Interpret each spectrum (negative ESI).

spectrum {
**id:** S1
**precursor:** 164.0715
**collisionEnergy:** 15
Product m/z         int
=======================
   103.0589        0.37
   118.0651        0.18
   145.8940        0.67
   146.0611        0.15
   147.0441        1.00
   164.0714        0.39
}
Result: The ion is C9H10NO2-. A better scan would help confirm this. Observed at 3.1 min.

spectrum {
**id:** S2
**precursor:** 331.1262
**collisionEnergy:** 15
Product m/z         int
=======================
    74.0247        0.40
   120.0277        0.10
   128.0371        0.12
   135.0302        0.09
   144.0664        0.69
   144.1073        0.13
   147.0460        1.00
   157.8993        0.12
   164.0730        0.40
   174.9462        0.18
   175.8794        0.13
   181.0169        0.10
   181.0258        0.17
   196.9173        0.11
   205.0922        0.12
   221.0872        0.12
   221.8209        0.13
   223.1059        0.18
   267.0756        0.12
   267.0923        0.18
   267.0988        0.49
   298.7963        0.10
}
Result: Not annotated. Observed at 3.2 min.

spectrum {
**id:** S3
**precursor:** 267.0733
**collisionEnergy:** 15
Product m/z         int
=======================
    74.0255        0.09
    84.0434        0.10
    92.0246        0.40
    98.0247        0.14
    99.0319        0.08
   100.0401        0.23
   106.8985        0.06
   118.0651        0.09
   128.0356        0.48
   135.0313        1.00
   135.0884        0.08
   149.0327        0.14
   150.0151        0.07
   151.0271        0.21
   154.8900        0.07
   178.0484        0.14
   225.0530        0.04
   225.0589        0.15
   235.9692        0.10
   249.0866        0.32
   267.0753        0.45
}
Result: [M-H]- of C10H12N4O5, probably Inosine, O=c1nc[nH]c2c1ncn2C1OC(CO)C(O)C1O. The spectrum may be mixed. Observed at 3.2 min.
Assigned peaks: m/z 267.0753 C10H11N4O5- precursor | m/z 225.0530 C9H9N2O5- | m/z 178.0484 C4H8N3O5- | m/z 151.0271 C5H3N4O2- | m/z 135.0313 C5H3N4O- (*n1cnc2c(=O)nc[nH]c21) | m/z 128.0356 C5H6NO3- | m/z 100.0401 C4H6NO2- | m/z 98.0247 C4H4NO2- | m/z 92.0246 C4H2N3- | m/z 74.0255 C2H4NO2-
Possible structures for C10H12N4O5 [M-H]- (probability): Inosine, O=c1nc[nH]c2c1ncn2C1OC(CO)C(O)C1O, p=0.85 | Allopurinol riboside, OCC1OC(n2ncc3c(O)ncnc32)C(O)C1O, p=0.03 | something else, p=0.12

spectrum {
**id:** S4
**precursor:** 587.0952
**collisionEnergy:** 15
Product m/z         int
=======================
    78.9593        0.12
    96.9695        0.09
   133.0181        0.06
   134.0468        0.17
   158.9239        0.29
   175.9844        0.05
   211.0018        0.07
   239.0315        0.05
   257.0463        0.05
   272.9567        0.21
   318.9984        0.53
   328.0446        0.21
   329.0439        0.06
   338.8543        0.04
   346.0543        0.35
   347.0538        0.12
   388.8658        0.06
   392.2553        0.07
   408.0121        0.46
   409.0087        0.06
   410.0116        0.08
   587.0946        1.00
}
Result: C17H26N5O14P2-; most likely C17H27N5O14P2 as [M-H]-. No structure assigned. Class: Purine nucleotides. The selected precursor is its M+1 isotope peak. Observed at 3.2 min.

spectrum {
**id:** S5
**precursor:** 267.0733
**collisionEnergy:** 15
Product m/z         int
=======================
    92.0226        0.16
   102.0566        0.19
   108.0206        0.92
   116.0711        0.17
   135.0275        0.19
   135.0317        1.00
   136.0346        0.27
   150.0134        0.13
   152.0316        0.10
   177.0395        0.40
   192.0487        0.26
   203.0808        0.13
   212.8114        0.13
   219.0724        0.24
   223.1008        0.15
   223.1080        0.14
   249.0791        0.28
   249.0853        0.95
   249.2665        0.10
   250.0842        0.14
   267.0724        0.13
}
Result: C10H11N4O5-; most likely C10H12N4O5 as [M-H]-. No structure assigned. The spectrum may be mixed. Observed at 3.2 min.

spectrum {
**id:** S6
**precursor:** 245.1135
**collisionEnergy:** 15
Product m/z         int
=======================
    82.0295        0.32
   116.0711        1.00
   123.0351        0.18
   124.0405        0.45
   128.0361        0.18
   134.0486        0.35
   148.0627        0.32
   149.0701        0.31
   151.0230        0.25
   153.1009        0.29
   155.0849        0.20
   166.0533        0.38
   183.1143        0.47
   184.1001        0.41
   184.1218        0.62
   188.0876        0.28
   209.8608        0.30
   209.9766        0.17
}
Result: C10H17N2O5-; most likely C10H18N2O5 as [M-H]-. No structure assigned. This spectrum alone may not be enough to confirm it. Observed at 3.2 min.
Assigned peaks: m/z 183.1143 C9H15N2O2- | m/z 148.0627 C5H10NO4- | m/z 134.0486 C7H6N2O-• | m/z 128.0361 C5H6NO3- | m/z 124.0405 C6H6NO2- | m/z 116.0711 C5H10NO2- | m/z 82.0295 C4H4NO-
Possible structures for C10H18N2O5 [M-H]- (probability): gamma-glutamylvaline, CC(C)C(NC(=O)CCC(N)C(=O)O)C(=O)O, p=0.38 | 2-amino-5-[[(1S)-1-carboxybutyl]amino]-5-oxopentanoic acid, CCCC(NC(=O)CCC(N)C(=O)O)C(=O)O, p=0.05 | H-glu-val-oh, CC(C)C(NC(=O)C(N)CCC(=O)O)C(=O)O, p=0.03 | something else, p=0.54

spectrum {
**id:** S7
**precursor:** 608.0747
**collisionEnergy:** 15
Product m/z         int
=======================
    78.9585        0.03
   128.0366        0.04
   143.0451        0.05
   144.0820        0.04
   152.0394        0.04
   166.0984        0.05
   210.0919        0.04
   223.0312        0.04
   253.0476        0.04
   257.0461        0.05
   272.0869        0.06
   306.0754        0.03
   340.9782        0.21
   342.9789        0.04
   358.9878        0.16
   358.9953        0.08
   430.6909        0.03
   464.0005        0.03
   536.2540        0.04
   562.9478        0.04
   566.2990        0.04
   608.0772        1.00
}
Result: Tentative composition C17H25N5NaO14P2-. This ion alone may not settle the call. Observed at 3.3 min.
Assigned peaks: m/z 608.0772 C17H25N5NaO14P2- precursor | m/z 166.0984 C8H12N3O- | m/z 78.9585 O3P-

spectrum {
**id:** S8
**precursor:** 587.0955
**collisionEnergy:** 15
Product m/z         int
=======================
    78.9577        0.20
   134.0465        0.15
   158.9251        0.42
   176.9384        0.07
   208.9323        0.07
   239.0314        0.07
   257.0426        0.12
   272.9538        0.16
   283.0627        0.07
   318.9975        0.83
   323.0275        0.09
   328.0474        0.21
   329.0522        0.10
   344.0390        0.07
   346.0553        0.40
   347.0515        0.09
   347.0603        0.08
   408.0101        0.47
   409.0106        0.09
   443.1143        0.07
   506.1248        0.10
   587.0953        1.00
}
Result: Tentative composition C17H26N5O14P2-. The selected precursor is its M+1 isotope peak. Observed at 3.3 min.

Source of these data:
Mass spectrometer: Waters SYNAPT G2-S
